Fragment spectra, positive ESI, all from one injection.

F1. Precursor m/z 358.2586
strong (>30%): 79.055 [C6H7+] 91.055 [C7H7+] 97.065 [C6H9O+] 288.958 312.195
medium (5-30%): 69.071 [C5H9+] 70.041 103.055 [C8H7+] 107.049 [C7H7O+] 182.096 [C13H12N+] 217.022 228.101 250.983 294.185
-> Tentative composition C19H36NO5+. (p = 0.83). Energy setting: 27.5.

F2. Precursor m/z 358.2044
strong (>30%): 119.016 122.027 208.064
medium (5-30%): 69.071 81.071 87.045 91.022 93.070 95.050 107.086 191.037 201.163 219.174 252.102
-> Tentative formulas, best first: C18H32NO4S+ 0.61. Top candidate: [M+H]+ of C18H31NO4S. Under C18H32NO4S+: fragment formulas: 219.174 C15H23O+, 208.064 C7H14NO4S+, 122.027 C3H8NO2S+, 119.016 C4H7O2S+, 107.086 C8H11+, 95.050 C6H7O+, 93.070 C7H9+, 91.022 C3H7OS+, 87.045 C4H7O2+, 81.071 C6H9+, 69.071 C5H9+. Energy setting: 27.5.

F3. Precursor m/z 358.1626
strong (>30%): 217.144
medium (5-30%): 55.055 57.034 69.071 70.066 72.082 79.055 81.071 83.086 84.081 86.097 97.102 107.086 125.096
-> Mass differences fit C2H8NO4P to 217.144. Small ions: 125.096 C8H13O+, 107.086 C8H11+, 97.102 C7H13+, 86.097 C5H12N+, 84.081 C5H10N+, 83.086 C6H11+, 81.071 C6H9+, 79.055 C6H7+. Energy setting: 27.5.

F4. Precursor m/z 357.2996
strong (>30%): 55.055 [C4H7+] 57.071 [C4H9+] 67.055 [C5H7+] 69.071 [C5H9+] 79.055 [C6H7+] 81.071 [C6H9+] 83.086 [C6H11+] 93.070 [C7H9+] 95.086 [C7H11+] 109.102 [C8H13+] 121.101 [C9H13+] 135.117 [C10H15+] 247.242 [C18H31+] 265.252
-> A weak lead: MG 18:1, C21H40O4, [M+H]+. (p = 0.51). Energy setting: 27.5.

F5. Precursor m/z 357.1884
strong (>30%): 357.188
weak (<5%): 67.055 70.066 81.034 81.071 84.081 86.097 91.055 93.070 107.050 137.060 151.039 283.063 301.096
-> Small ions: 151.039 C8H7O3+, 107.050 C7H7O+, 93.070 C7H9+, 91.055 C7H7+, 86.097 C5H12N+, 84.081 C5H10N+, 81.071 C6H9+. Energy setting: 27.5.

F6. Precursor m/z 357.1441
strong (>30%): 172.039 [C10H6NO2+] 204.065 [C11H10NO3+]
medium (5-30%): 95.061 [C5H7N2+] 113.071 [C5H9N2O+] 116.050 [C8H6N+] 144.044 [C9H6NO+] 162.055 [C9H8NO2+]
weak (<5%): 89.039 136.076 137.059 166.087 325.211 357.149 [C19H21N2O5+ (precursor)]
-> C19H21N2O5+; most likely C19H20N2O5 as [M+H]+. No structure assigned. (p = 0.75). Energy setting: 27.5.

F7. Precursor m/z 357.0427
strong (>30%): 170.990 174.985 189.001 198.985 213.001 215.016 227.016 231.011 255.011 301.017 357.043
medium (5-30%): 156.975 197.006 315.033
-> Mass differences fit C2H2O to 315.033. Tentative formulas, best first: C18H13O6S+ 0.47. Energy setting: 27.5.

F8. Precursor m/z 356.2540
strong (>30%): 95.061 [C5H7N2+] 112.087 [C5H10N3+] 324.228 356.254 [C18H34N3O4+ (precursor)]
medium (5-30%): 68.050 [C4H6N+] 81.071 [C6H9+] 83.061 [C4H7N2+] 107.049 [C7H7O+] 113.071 [C5H9N2O+] 277.191 307.201
weak (<5%): 86.097 [C5H12N+] 121.076 [C7H9N2+] 259.181 [C16H23N2O+ loss of C2H11NO3]
-> C18H34N3O4+; most likely C18H33N3O4 as [M+H]+. No structure assigned. (p = 0.73). Energy setting: 27.5.

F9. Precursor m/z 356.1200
strong (>30%): 136.062 [C5H6N5+]
medium (5-30%): 91.058 268.104 [C10H14N5O4+ loss of C3H4O3]
weak (<5%): 70.066 [C4H8N+] 84.045 84.081 [C5H10N+] 107.049 110.072
-> Tentative composition C13H18N5O7+. (p = 0.64). Energy setting: 27.5.
Ranked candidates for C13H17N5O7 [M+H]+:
  0.13 O=C(Nc1ncnc2c1ncn2C1OC(CO)C(O)C1O)C(O)CO (in silico)
  0.87 something else

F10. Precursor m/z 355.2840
strong (>30%): 55.055 [C4H7+] 67.055 [C5H7+] 69.071 [C5H9+] 81.071 [C6H9+] 83.086 [C6H11+] 93.071 [C7H9+] 95.086 [C7H11+] 109.101 [C8H13+] 245.227 [C18H29+] 263.237 [C18H31O+ loss of C3H8O3]
medium (5-30%): 79.055 [C6H7+] 91.055 [C7H7+] 121.101 [C9H13+] 337.273
-> C21H39O4+; most likely C21H38O4 as [M+H]+. No structure assigned. (p = 0.97). Energy setting: 27.5.

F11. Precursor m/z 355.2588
strong (>30%): 72.082 [C4H10N+] 80.050 [C5H6N+] 134.096 [C9H12N+] 246.185 [C16H24NO+] 355.259 [C19H35N2O4+ (precursor)]
medium (5-30%): 86.097 [C5H12N+] 107.049 [C7H7O+] 122.097 [C8H12N+] 151.075 [C9H11O2+] 192.138 [C12H18NO+] 263.211 284.186 [C15H26NO4+ loss of C4H9N] 338.232
weak (<5%): 91.058
-> C19H35N2O4+; most likely C19H34N2O4 as [M+H]+. No structure assigned. (p = 0.86). Energy setting: 27.5.

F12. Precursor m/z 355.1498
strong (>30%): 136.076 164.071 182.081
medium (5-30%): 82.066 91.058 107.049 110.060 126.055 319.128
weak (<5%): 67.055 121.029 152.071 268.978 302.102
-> Tentative formulas, best first: C16H23N2O7+ 0.59. Top candidate: [M+H]+ of C16H22N2O7. Under C16H23N2O7+: main product ions: 182.081 C9H12NO3+, 164.071 C9H10NO2+, 136.076 C8H10NO+, 126.055 C6H8NO2+, 110.060 C6H8NO+, 107.049 C7H7O+, 82.066 C5H8N+. Energy setting: 27.5.

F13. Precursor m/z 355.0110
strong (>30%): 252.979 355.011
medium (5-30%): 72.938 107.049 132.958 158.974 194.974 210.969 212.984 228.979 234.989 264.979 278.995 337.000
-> Small ions: 107.049 C7H7O+. Energy setting: 27.5.

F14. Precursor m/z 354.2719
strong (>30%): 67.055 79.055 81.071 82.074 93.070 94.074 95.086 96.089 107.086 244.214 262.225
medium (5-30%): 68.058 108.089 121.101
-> Small ions: 121.101 C9H13+, 107.086 C8H11+, 95.086 C7H11+, 93.070 C7H9+, 81.071 C6H9+, 79.055 C6H7+. Energy setting: 27.5.

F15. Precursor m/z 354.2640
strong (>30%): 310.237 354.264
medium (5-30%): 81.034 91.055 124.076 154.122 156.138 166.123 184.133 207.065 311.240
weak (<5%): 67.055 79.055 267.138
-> The ion is C20H36NO4+. Energy setting: 27.5.

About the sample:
Source given for the study: Cucurbita moschata
Mass spectrometer: Q Exactive
Title: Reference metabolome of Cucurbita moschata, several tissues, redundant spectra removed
